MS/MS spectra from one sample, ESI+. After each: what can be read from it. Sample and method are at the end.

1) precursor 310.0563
135.003:100 190.014:99[C4H9NNaO4S+] 274.035:77 128.071:74[C6H10NO2+] 84.081:65[C5H10N+] 226.014:60 148.004:59[C2H7NNaO3S+] 130.050:46[C5H8NO3+] 225.123:40 130.086:38[C6H12NO2+] 148.043:36[C5H10NO2S+] 273.145:33 191.040:25 147.076:25 164.932:22 208.060:19 164.920:18 97.029:17[C5H5O2+]
Annotation: Ion formula probably C8H17NNaO8S+. This spectrum alone may not be enough to confirm it. (p = 0.54). Eluted at 21 s.

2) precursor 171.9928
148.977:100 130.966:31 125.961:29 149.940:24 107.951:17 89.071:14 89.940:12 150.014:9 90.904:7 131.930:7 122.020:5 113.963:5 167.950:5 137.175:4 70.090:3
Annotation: Likely inorganic or metal-containing ion. (p = 0.80). Eluted at 7 s.

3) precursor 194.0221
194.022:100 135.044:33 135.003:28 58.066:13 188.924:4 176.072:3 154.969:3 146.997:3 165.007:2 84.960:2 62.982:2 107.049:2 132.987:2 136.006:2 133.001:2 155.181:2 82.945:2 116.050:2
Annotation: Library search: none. No formula scored well. Eluted at 21 s.

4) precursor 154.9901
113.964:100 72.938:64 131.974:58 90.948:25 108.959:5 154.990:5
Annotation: Likely inorganic or metal-containing ion. (p = 0.80). Eluted at 4 s.

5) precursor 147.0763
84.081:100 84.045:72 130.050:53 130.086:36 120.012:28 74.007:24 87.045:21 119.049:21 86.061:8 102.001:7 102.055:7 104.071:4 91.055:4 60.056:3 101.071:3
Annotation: Likely Glutamine, NC(=O)CCC(N)C(=O)O (C5H10N2O3, [M+H]+). Eluted at 20 s.

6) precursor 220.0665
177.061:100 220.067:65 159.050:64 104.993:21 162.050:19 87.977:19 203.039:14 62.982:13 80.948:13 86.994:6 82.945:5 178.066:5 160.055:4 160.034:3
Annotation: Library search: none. No formula scored well. Neutral losses: NH3 to 203.039, HNCO to 177.061. Eluted at 17 s.

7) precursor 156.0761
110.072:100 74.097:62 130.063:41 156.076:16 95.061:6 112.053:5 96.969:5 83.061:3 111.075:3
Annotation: Ion formula probably C6H10N3O2+. This scan alone may not settle the call. Eluted at 15 s.

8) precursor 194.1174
194.118:100[precursor] 135.044:54[C8H7O2+] 58.066:18[C3H8N+] 84.960:3 107.049:2[C7H7O+] 136.048:2
Annotation: Tentatively (4-carboxyphenyl)methyl-trimethylazanium, C[N+](C)(C)Cc1ccc(C(=O)O)cc1 (C11H16NO2, [M]+). (p = 0.57). Eluted at 3 s.
Ranked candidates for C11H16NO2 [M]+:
- (4-carboxyphenyl)methyl-trimethylazanium, C[N+](C)(C)Cc1ccc(C(=O)O)cc1: 57%
- (3-carboxyphenyl)methyl-trimethylazanium, C[N+](C)(C)Cc1cccc(C(=O)O)c1: 6%
- not listed: 37%

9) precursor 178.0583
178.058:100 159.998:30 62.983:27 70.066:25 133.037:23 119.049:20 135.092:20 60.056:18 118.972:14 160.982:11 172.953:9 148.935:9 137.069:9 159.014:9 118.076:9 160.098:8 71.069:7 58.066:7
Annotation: Ion formula probably C6H9N3NaO2+. Eluted at 21 s.

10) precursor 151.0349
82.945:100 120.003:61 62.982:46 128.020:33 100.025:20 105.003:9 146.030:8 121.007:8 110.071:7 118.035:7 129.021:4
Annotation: Reads as magnesium adduct ion (MgC5H7N2O2+). This scan alone may not settle the call. (p = 0.77). Eluted at 14 s.

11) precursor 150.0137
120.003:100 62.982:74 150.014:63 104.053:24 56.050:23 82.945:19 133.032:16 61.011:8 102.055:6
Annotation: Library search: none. No formula scored well. Neutral losses: CH2O to 120.003. Eluted at 17 s.

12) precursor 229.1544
229.155:100[precursor] 70.066:40[C4H8N+ pyrrolinium (proline/pyrrolidine immonium)] 112.051:19 142.086:16[C7H12NO2+] 132.066:8[C5H10NO3+] 80.948:5 169.986:5 113.054:4 60.082:4[C3H10N+ protonated trimethylamine] 58.066:2[C3H8N+] 170.081:1
Annotation: Likely Tmap, CC(C(=O)N1CCCC1C(=O)[O-])[N+](C)(C)C (C11H21N2O3, [M]+). (p = 0.70). Eluted at 19 s.
Ranked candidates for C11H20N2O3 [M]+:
- Tmap, CC(C(=O)N1CCCC1C(=O)[O-])[N+](C)(C)C: 70%
- not listed: 30%

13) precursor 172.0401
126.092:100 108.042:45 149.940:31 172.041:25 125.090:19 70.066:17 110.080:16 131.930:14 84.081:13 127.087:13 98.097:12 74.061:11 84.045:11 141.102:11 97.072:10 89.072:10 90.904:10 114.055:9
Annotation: Ion formula C5H11NNaO2S+; adduct and structure open. This ion alone may not settle the call. Eluted at 21 s.

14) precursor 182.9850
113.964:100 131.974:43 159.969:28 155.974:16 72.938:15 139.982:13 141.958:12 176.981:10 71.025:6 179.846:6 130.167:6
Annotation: Likely inorganic or metal-containing ion. (p = 0.80). Eluted at 3 s.

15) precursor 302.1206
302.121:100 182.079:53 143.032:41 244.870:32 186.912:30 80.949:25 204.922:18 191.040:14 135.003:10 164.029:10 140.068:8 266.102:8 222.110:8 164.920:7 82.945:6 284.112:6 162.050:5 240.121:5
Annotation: Likely formula C11H21NO7 ([M+Na]+, ion C11H21NNaO7+). Eluted at 20 s.

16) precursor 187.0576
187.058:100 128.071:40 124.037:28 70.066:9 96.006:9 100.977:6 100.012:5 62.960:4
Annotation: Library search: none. No formula scored well. Eluted at 20 s.

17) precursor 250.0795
134.033:100[C4H5N3NaO+] 135.003:27 250.079:12[precursor]
Annotation: Tentatively Deoxycytidine, N=c1ccn(C2CC(O)C(CO)O2)c(O)n1 or a related isomer (C9H13N3O4, [M+Na]+). (p = 0.56). Eluted at 18 s.
Ranked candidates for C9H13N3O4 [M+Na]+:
- Deoxycytidine, N=c1ccn(C2CC(O)C(CO)O2)c(O)n1: 49%
- not listed: 51%

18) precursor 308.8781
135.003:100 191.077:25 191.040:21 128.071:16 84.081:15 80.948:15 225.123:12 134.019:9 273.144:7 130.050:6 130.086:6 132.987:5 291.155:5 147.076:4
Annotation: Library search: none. No formula scored well. Fragments with one fitting formula: 84.081 C5H10N+. Eluted at 18 s.

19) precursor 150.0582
104.053:100[C4H10NS+] 120.003:90 56.050:83[C3H6N+] 133.032:67[C5H9O2S+] 62.982:63 61.011:31[C2H5S+] 102.055:27[C4H8NO2+] 150.058:11[precursor] 87.027:10[C4H7S+] 74.061:6[C3H8NO+] 90.904:6 122.007:6 76.002:4 74.024:4[C2H4NO2+]
Annotation: Likely Methionine, CSCCC(N)C(=O)O (C5H11NO2S, [M+H]+). Likely class: Carboxylic acids and derivatives. (p = 0.88). Eluted at 19 s.
Ranked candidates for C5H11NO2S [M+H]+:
- Methionine, CSCCC(N)C(=O)O: 88%
- not listed: 12%

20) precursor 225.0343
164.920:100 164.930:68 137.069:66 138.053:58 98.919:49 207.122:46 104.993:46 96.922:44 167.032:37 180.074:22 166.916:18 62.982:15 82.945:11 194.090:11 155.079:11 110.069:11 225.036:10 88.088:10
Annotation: Likely inorganic or metal-containing ion. This scan alone may not settle the call. (p = 0.78). Eluted at 17 s.

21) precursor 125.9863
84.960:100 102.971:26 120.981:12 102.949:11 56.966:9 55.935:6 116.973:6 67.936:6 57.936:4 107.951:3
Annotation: Likely inorganic or metal-containing ion. (p = 0.80). Eluted at 3 s.

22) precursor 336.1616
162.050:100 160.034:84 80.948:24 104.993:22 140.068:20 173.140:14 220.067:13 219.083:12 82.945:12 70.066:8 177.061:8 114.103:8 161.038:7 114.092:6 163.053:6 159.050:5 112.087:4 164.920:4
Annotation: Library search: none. No formula scored well. Fragments with one fitting formula: 114.103 C5H12N3+, 114.092 C6H12NO+. Eluted at 16 s.

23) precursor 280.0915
221.018:100[C5H11NaO6P+] 104.107:76[C5H14NO+ choline] 280.092:43[precursor] 86.097:16[C5H12N+] 148.048:12 164.930:11 164.920:11 164.029:10 162.050:7 96.922:5 104.993:4 120.003:4
Annotation: Likely Glycero-3-phosphocholine, C[N+](C)(C)CCOP(=O)([O-])OCC(O)CO (C8H20NO6P, [M+Na]+). Likely class: Glycerophospholipids. (p = 0.86). Eluted at 16 s.
Ranked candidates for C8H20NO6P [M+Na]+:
- Glycero-3-phosphocholine, C[N+](C)(C)CCOP(=O)([O-])OCC(O)CO: 86%
- beta-glycerylphosphocholine, C[N+](C)(C)CCOP(=O)([O-])OC(CO)CO: 3%
- not listed: 11%

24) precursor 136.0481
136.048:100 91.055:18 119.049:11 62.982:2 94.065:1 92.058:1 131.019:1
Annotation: Ion formula C4H7N3NaO+; adduct and structure open. This ion alone may not settle the call. Eluted at 17 s.

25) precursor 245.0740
245.074:100[precursor] 186.912:20 203.052:17[C6H12NaO6+] 204.923:8 143.031:7[C4H8NaO4+] 126.052:5[C4H9NNaO2+] 204.056:4 125.032:2[C3H6N2NaO2+] 80.948:2 120.003:2 158.081:2[C7H12NO3+] 199.108:1 70.066:1[C4H8N+] 115.087:1[C5H11N2O+] 226.068:1 175.108:1 157.098:1
Annotation: Likely formula C7H14N2O6 ([M+Na]+, ion C7H14N2NaO6+). (p = 0.82). Eluted at 17 s.
Ranked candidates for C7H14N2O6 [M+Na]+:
- Antibiotic SF 1933, NC(=O)NC(C=O)C(O)C(O)C(O)CO: 8%
- [(2S,3R,4R,5R)-2,3,4,5,6-pentahydroxyhexylidene]urea, NC(=O)N=CC(O)C(O)C(O)C(O)CO: 4%
- not listed: 88%

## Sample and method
Source: Rattus norvegicus
Acquired on: Q Exactive
This injection: material: blood plasma; latitude and longitude as deposited: 42.06 N, 87.67 W; time: time point 4; treatment: prebiotic diet (GOS and polydextrose); strain: Sprague Dawley; extract: methanol-water methanol-water (4:1); method: C18 reverse phase, positive mode, Q Exactive; sleep: ad libitum
Study: ONR Primary - Stool and Plasma
Tags: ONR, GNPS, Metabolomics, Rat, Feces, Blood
